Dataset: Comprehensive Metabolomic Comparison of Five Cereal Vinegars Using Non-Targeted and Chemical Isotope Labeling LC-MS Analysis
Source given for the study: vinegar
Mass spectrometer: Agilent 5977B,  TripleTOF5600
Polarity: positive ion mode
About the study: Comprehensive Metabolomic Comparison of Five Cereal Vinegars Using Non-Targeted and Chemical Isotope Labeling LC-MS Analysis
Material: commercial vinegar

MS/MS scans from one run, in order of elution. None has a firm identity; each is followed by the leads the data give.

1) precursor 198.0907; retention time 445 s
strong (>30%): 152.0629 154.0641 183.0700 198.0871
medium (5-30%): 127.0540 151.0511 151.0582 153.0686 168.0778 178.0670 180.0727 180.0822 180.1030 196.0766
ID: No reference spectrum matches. No confident formula. By mass alone: 127.0540 C10H7+.

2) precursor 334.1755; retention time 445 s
strong (>30%): 120.0800 [C8H10N+] 170.0477 [C10H6N2O+•]
medium (5-30%): 70.0673 116.0688 142.0506 [C6H8NO3+] 152.0318 175.1210 188.0579 191.1119 191.1257 214.0760 223.1081 [C11H15N2O3+] 242.0600 316.1531
ID: Best ion formula, uncertain: C17H24N3O4+. Estimated probability 0.59.
Possible structures for C17H23N3O4 [M+H]+ (probability): Phe-Ala-Pro, CC(NC(=O)C(N)Cc1ccccc1)C(=O)N1CCCC1C(=O)O (0.38) | Ala-Phe-Pro, CC(N)C(=O)NC(Cc1ccccc1)C(=O)N1CCCC1C(=O)O (0.06) | Phe-Pro-Ala, CC(NC(=O)C1CCCN1C(=O)C(N)Cc1ccccc1)C(=O)O (0.04) | none of these (0.52)

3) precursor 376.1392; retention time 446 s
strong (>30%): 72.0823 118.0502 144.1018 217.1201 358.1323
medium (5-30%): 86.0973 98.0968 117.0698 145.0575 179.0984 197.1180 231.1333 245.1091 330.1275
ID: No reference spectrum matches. No confident formula. By mass alone: 118.0502 C4H8NO3+, 117.0698 C9H9+, 98.0968 C6H12N+, 86.0973 C5H12N+.

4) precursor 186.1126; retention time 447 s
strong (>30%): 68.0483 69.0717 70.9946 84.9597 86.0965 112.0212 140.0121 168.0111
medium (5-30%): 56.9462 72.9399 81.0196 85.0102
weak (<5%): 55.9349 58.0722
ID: Best ion formula, uncertain: C9H16NO3+. Much of the strong signal is not assigned to this ion.

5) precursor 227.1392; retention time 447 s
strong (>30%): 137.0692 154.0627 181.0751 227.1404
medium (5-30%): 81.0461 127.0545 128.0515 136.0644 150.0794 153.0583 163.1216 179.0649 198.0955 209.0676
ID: Best ion formula, uncertain: C11H19N2O3+. This spectrum alone may not be enough to confirm it.

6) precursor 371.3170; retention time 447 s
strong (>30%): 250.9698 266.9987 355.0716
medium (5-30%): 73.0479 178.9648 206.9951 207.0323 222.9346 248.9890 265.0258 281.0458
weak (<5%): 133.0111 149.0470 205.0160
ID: Likely siloxane background ion. Estimated probability 0.95.

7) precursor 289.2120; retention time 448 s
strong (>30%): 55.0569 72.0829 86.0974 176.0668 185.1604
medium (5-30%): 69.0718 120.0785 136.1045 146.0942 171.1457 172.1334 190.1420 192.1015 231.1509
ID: Best ion formula, uncertain: C14H29N2O4+.

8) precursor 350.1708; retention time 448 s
strong (>30%): 116.0700 [C5H10NO2+] 120.0802 [C8H10N+] 144.0807 [C10H10N+] 162.0924 [C10H12NO+] 207.1119 [C11H15N2O2+] 350.1733 [precursor]
medium (5-30%): 70.0638 70.0714 190.0930 200.1270 [C10H18NO3+] 214.0892 235.1121 278.0718 332.1696
ID: Tentatively Ser-Phe-Pro, NC(CO)C(=O)NC(Cc1ccccc1)C(=O)N1CCCC1C(=O)O or a related isomer (C17H23N3O5, [M+H]+). Estimated probability 0.52.
Possible structures for C17H23N3O5 [M+H]+ (probability): Ser-Phe-Pro, NC(CO)C(=O)NC(Cc1ccccc1)C(=O)N1CCCC1C(=O)O (0.27) | none of these (0.73)
